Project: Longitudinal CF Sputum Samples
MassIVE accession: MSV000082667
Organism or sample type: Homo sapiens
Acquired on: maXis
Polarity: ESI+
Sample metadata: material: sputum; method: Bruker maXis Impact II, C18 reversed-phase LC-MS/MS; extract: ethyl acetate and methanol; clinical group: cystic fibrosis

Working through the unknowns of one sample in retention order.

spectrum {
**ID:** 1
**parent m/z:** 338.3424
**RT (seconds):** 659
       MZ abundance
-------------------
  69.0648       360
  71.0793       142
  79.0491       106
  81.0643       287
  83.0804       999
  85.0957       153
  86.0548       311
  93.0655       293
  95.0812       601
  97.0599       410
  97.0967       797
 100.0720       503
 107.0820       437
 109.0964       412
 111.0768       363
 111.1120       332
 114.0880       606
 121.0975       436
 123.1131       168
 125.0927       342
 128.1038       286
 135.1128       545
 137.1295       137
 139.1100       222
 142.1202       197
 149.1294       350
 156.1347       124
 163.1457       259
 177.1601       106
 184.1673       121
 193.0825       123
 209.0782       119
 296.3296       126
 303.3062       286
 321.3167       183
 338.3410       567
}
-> The ion is C22H44NO+. This scan alone may not settle the call. Some main peaks are unassigned, so the spectrum may be mixed.

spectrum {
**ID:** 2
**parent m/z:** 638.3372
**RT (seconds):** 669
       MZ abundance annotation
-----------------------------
 123.0386       535
 137.0542       306
 163.0675       174
 179.0642       153
 179.1045       197 C11H15O2+
 181.0779       175
 193.0782       203
 209.0402       113
 215.1428       249 C15H19O+
 221.1120       202
 223.0501       472
 235.1281       114
 241.0651       119
 251.0958       114
 251.1281       128 C14H19O4+
 253.1041       111
 255.1170       129 C20H15+
 271.2048       254 C19H27O+
 279.1154       331
 279.1551       177
 295.1542       227
 307.1438       132
 329.1611       153
 335.1743       341
 337.1647       147
 339.1375       119
 341.1516       128
 365.1554       132
 367.1752       148
 453.1214       379 C21H27O7P2+ loss of C12H27N
 454.1217       111
 509.1833       999 C25H35O7P2+ loss of C8H19N
 510.1893       393
 565.2513       313 C29H43O7P2+ loss of C4H11N
 621.3168       257
 622.3292       119
}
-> Tentatively CC(C)(C)c1ccc(OP2OCC3(CO2)COP(=O)(Oc2ccc(C(C)(C)C)cc2C(C)(C)C)OC3)c(C(C)(C)C)c1 (C33H50O7P2, [M+NH4]+). This scan alone may not settle the call. Confidence 0.50.
Possible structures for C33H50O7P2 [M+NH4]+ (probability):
- CC(C)(C)c1ccc(OP2OCC3(CO2)COP(=O)(Oc2ccc(C(C)(C)C)cc2C(C)(C)C)OC3)c(C(C)(C)C)c1, p=0.50
- none of these, p=0.50

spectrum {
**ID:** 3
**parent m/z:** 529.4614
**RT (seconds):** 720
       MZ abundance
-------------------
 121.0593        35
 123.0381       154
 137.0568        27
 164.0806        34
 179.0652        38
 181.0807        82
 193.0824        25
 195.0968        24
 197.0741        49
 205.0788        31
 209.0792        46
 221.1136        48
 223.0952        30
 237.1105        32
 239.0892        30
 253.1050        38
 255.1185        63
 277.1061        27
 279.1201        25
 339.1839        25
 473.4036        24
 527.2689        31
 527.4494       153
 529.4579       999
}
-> Tentative composition C33H62NaO3+. This ion alone may not settle the call.

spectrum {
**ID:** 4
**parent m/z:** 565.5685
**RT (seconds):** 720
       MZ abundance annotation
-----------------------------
  97.0594        40
 123.0396       111
 137.0532        88
 179.0676        50
 193.0819        58
 195.0977        39
 197.0760        56
 207.0965        63
 209.0770        39
 223.0908        62
 237.1464        35
 253.1383        40
 267.1231        41
 269.1394        37
 275.1249        36
 277.1464        35
 281.2945       114 C18H37N2+
 282.2786       919 C18H36NO+
 283.2815       196
 291.1611        36
 295.1148        52
 295.1525        37
 299.3061       244 C18H39N2O+
 300.3081        51
 305.1434        49
 306.1401        37
 307.1567        82
 309.1255        41
 309.3290       161
 310.3117       999 C20H40NO+
 311.3118       191
 325.1647        58
 327.3354       147 C20H43N2O+
 328.3457        36
 563.3535        50
 565.5647        60 C36H73N2O2+ precursor
}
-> [M+H]+ of C36H72N2O2; a weak lead is N-[2-(hexadecanoylamino)ethyl]octadecanamide, CCCCCCCCCCCCCCCCCC(=O)NCCNC(=O)CCCCCCCCCCCCCCC or something close to it. This scan alone may not settle the call. Confidence 0.69.
Possible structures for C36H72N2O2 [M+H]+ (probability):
- N-[2-(hexadecanoylamino)ethyl]octadecanamide, CCCCCCCCCCCCCCCCCC(=O)NCCNC(=O)CCCCCCCCCCCCCCC, p=0.69
- none of these, p=0.31

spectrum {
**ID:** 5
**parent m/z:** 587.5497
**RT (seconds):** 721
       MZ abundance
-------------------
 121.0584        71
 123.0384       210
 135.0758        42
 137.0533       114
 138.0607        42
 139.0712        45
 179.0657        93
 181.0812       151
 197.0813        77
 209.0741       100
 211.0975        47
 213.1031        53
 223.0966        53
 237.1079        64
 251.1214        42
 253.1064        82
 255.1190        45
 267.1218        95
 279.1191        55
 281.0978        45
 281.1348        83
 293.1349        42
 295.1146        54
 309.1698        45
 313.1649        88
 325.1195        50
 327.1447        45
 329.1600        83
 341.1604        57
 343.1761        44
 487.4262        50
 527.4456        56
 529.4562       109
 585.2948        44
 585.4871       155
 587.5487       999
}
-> Tentative composition C36H72N2NaO2+. This ion alone may not settle the call.

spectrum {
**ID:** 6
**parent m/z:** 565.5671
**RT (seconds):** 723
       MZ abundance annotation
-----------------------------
 113.0577        45
 123.0377       116
 137.0537        72
 181.0808        52
 183.0610        53
 193.0802       117
 195.0965        45
 197.0760        47
 209.0741        69
 221.1144        61
 235.0886        45
 235.1324        54
 237.1104        56
 249.1113        61
 263.1245        61
 263.1583        61
 265.1413        46
 267.1196        37
 279.1172       114
 281.2969       173 C18H37N2+
 282.2797       999 C18H36NO+
 283.2854       170
 293.1783        42
 299.3058       209 C18H39N2O+
 307.1538        39
 309.1322       105
 309.3284       147 C20H41N2+
 310.3098       919 C20H40NO+
 311.3127       285
 312.3185        56
 319.2227        45
 327.3343       146 C20H43N2O+
 333.2752        40
 337.1316        40
 351.1714        45
 563.3660        44
}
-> Tentative composition C36H73N2O2+. Confidence 0.56.
Possible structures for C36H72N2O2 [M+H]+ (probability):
- N-[2-(hexadecanoylamino)ethyl]octadecanamide, CCCCCCCCCCCCCCCCCC(=O)NCCNC(=O)CCCCCCCCCCCCCCC, p=0.23
- N-[4-(hexadecanoylamino)butyl]hexadecanamide, CCCCCCCCCCCCCCCC(=O)NCCCCNC(=O)CCCCCCCCCCCCCCC, p=0.07
- none of these, p=0.70
